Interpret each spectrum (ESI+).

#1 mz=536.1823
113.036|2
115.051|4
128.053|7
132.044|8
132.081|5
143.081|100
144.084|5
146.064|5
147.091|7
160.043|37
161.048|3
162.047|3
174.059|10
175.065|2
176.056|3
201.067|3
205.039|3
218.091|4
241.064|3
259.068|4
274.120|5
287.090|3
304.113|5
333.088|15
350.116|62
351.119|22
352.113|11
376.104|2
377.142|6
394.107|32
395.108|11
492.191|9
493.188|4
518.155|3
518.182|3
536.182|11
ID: Tentatively CCN1CCN(C(=O)NC(C(=O)NC(C(=O)O)C2NC(C(=O)O)C(C)(C)S2)c2ccccc2)C(=O)C1=O or a related isomer (C23H29N5O8S, [M+H]+). Likely class: Carboxylic acids and derivatives. (p = 0.65). Observed at 3.5 min.
Ranked candidates for C23H29N5O8S [M+H]+: CCN1CCN(C(=O)NC(C(=O)NC(C(=O)O)C2NC(C(=O)O)C(C)(C)S2)c2ccccc2)C(=O)C1=O: 65% | none of these: 35%
Fragment ions: 128.053: C6H10NS+ | 132.044: C8H6NO+ | 132.081: C9H10N+ | 143.081: C6H11N2O2+ | 146.064: C6H12NOS+ | 147.091: C9H11N2+ | 160.043: C6H10NO2S+ | 218.091: C11H12N3O2+ | 350.116: C16H20N3O4S+ | 394.107: C17H20N3O6S+ | 492.191: C22H30N5O6S+ (loss of CO2) | 536.182: C23H30N5O8S+ (precursor)

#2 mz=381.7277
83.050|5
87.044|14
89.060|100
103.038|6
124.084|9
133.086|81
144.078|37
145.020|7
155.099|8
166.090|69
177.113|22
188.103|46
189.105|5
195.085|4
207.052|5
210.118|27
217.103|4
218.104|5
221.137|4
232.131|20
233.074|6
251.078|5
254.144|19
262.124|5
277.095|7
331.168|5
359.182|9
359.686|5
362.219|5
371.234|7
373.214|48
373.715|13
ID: By mass alone: 89.060 C4H9O2+, 87.044 C4H7O2+. Observed at 3.4 min.

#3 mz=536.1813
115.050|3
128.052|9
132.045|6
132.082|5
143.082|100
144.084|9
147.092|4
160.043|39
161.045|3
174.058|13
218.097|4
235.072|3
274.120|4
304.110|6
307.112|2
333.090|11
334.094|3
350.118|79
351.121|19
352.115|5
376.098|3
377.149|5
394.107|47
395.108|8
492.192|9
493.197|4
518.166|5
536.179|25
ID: [M+H]+ of C23H29N5O8S; probably CCN1CCN(C(=O)NC(C(=O)NC(C(=O)O)C2NC(C(=O)O)C(C)(C)S2)c2ccccc2)C(=O)C1=O or a near isomer. Likely class: Carboxylic acids and derivatives. (p = 0.75). Observed at 3.4 min.
Ranked candidates for C23H29N5O8S [M+H]+: CCN1CCN(C(=O)NC(C(=O)NC(C(=O)O)C2NC(C(=O)O)C(C)(C)S2)c2ccccc2)C(=O)C1=O: 75% | none of these: 25%
Fragment ions: 128.052: C6H10NS+ | 143.082: C6H11N2O2+ | 147.092: C9H11N2+ | 160.043: C6H10NO2S+ | 174.058: C7H12NO2S+ | 304.110: C15H18N3O2S+ | 333.090: C16H17N2O4S+ | 394.107: C17H20N3O6S+ | 492.192: C22H30N5O6S+ (loss of CO2) | 536.179: C23H30N5O8S+ (precursor)

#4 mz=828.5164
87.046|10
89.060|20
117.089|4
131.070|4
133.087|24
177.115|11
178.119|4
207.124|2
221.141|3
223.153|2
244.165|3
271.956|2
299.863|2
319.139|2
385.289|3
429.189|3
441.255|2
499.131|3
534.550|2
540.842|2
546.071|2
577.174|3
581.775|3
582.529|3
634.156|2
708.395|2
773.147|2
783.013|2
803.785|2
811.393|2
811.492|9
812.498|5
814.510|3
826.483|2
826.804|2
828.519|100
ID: Ion formula probably C36H78NO19+. Observed at 3.5 min.

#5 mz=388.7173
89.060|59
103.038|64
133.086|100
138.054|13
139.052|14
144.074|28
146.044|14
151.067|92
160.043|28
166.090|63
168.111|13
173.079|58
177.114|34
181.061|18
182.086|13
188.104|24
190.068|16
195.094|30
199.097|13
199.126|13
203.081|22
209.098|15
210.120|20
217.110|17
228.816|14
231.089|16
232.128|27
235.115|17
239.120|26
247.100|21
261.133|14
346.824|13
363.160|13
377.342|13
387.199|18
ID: By mass alone: 103.038 C4H7O3+, 89.060 C4H9O2+. Observed at 3.4 min.

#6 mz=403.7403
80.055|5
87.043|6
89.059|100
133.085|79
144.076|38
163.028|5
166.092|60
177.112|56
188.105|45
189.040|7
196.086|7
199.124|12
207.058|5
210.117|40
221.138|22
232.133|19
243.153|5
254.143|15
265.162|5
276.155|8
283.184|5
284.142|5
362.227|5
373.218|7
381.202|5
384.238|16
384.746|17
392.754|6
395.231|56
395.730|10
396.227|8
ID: By mass alone: 144.076 C5H10N3O2+, 89.059 C4H9O2+, 87.043 C4H7O2+. Observed at 3.4 min.

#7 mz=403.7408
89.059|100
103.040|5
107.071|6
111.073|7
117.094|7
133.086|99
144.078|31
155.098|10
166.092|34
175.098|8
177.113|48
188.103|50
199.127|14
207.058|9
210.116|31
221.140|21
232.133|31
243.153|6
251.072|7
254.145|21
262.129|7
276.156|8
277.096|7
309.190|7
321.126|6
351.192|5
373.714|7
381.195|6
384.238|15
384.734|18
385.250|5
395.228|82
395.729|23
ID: By mass alone: 89.059 C4H9O2+. Observed at 3.4 min.

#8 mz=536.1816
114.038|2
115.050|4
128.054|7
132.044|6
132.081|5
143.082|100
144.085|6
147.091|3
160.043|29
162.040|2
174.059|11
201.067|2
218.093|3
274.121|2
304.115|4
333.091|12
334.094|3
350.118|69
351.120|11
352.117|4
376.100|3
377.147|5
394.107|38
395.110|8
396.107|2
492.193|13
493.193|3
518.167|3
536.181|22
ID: [M+H]+ of C23H29N5O8S; probably CCN1CCN(C(=O)NC(C(=O)NC(C(=O)O)C2NC(C(=O)O)C(C)(C)S2)c2ccccc2)C(=O)C1=O or a near isomer. Likely class: Carboxylic acids and derivatives. (p = 0.75). Observed at 3.4 min.
Ranked candidates for C23H29N5O8S [M+H]+: CCN1CCN(C(=O)NC(C(=O)NC(C(=O)O)C2NC(C(=O)O)C(C)(C)S2)c2ccccc2)C(=O)C1=O: 75% | none of these: 25%
Fragment ions: 132.044: C8H6NO+ | 132.081: C9H10N+ | 143.082: C6H11N2O2+ | 160.043: C6H10NO2S+ | 333.091: C16H17N2O4S+ | 394.107: C17H20N3O6S+ | 492.193: C22H30N5O6S+ (loss of CO2) | 536.181: C23H30N5O8S+ (precursor)

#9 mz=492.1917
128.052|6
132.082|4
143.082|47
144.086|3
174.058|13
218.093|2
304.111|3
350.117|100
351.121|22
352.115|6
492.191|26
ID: Likely CCN1CCN(C(=O)NC(C(=O)NCC2NC(C(=O)O)C(C)(C)S2)c2ccccc2)C(=O)C1=O (C22H29N5O6S, [M+H]+). Likely class: Carboxylic acids and derivatives. (p = 0.77). Observed at 3.4 min.
Ranked candidates for C22H29N5O6S [M+H]+: CCN1CCN(C(=O)NC(C(=O)NCC2NC(C(=O)O)C(C)(C)S2)c2ccccc2)C(=O)C1=O: 77% | none of these: 23%
Fragment ions: 128.052: C6H10NS+ | 143.082: C6H11N2O2+ (*N1CCN(CC)C(=O)C1=O) | 174.058: C7H12NO2S+ (*CC1NC(C(=O)O)C(C)(C)S1) | 350.117: C16H20N3O4S+ (*C(=O)NC(C(=O)NCC1NC(C(=O)O)C(C)(C)S1)c1ccccc1) | 352.115: C20H18NO5+ | 492.191: C22H30N5O6S+ (precursor)

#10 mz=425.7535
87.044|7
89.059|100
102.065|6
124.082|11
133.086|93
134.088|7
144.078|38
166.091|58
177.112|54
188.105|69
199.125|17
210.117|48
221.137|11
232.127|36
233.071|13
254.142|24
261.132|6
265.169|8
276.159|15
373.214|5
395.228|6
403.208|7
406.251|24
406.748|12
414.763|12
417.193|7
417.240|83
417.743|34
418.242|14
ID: By mass alone: 89.059 C4H9O2+, 87.044 C4H7O2+. Observed at 3.5 min.

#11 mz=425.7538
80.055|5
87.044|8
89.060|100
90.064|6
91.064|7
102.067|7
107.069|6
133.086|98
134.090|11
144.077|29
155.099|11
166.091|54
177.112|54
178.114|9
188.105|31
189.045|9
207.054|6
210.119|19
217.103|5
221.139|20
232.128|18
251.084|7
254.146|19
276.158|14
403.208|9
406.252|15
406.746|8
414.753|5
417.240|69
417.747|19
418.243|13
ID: By mass alone: 89.060 C4H9O2+, 87.044 C4H7O2+. Observed at 3.4 min.

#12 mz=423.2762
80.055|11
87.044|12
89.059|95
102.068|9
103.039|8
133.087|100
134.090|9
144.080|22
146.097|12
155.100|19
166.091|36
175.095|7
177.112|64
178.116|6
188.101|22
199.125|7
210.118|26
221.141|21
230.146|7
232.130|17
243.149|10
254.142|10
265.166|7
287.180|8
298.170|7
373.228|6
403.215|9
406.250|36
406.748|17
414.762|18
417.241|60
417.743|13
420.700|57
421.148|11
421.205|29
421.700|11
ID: Ion formula probably C24H39O6+. This scan alone may not settle the call. Observed at 3.5 min.

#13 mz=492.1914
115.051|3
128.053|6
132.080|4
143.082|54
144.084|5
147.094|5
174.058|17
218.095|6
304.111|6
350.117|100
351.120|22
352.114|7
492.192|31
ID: Likely CCN1CCN(C(=O)NC(C(=O)NCC2NC(C(=O)O)C(C)(C)S2)c2ccccc2)C(=O)C1=O (C22H29N5O6S, [M+H]+). Likely class: Carboxylic acids and derivatives. (p = 0.77). Observed at 3.4 min.
Ranked candidates for C22H29N5O6S [M+H]+: CCN1CCN(C(=O)NC(C(=O)NCC2NC(C(=O)O)C(C)(C)S2)c2ccccc2)C(=O)C1=O: 77% | none of these: 23%
Fragment ions: 128.053: C6H10NS+ | 143.082: C6H11N2O2+ (*N1CCN(CC)C(=O)C1=O) | 147.094: C6H15N2S+ | 174.058: C7H12NO2S+ (*CC1NC(C(=O)O)C(C)(C)S1) | 304.111: C15H18N3O2S+ | 350.117: C16H20N3O4S+ (*C(=O)NC(C(=O)NCC1NC(C(=O)O)C(C)(C)S1)c1ccccc1) | 492.192: C22H30N5O6S+ (precursor)

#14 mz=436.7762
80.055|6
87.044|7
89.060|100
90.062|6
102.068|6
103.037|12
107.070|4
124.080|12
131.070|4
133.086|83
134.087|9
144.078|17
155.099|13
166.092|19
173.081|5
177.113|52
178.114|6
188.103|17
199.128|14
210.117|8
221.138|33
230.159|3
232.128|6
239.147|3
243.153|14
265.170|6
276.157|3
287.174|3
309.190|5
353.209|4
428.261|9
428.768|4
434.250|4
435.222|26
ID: By mass alone: 89.060 C4H9O2+, 87.044 C4H7O2+. Observed at 3.5 min.

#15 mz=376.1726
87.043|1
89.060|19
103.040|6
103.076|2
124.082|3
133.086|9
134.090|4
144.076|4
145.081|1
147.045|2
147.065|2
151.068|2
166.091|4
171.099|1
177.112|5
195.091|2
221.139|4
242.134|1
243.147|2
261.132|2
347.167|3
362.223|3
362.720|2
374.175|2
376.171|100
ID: Ion formula probably C18H27NNaO6+. This ion alone may not settle the call. (p = 0.70). Observed at 3.3 min.
Fragment ions: 87.043: C4H7O2+ | 89.060: C4H9O2+ | 103.040: C4H7O3+ | 147.065: C6H11O4+ | 171.099: C7H16NaO3+ | 177.112: C8H17O4+ | 221.139: C10H21O5+ | 261.132: C12H21O6+ | 376.171: C18H27NNaO6+ (precursor)

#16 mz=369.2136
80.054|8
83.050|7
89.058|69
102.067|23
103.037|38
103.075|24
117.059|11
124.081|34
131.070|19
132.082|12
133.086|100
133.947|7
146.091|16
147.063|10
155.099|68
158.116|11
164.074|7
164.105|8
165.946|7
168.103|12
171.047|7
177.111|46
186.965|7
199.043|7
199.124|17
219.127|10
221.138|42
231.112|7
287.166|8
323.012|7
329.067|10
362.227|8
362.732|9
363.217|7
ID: Probably not a sample metabolite as such: magnesium adduct ion, MgC15H36NO5Cl+. (p = 0.52). Observed at 3.4 min.

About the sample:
Source: Homo sapiens
Mass spectrometer: maXis impact HD
Preparation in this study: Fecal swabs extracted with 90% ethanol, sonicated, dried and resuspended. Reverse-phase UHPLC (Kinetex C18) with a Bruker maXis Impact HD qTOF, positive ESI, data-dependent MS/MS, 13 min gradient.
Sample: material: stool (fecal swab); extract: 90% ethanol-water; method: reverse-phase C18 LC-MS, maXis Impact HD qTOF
Data set: American Gut Phase 1 - Metabolomics
Keywords: human, stool, fecal, metabolome
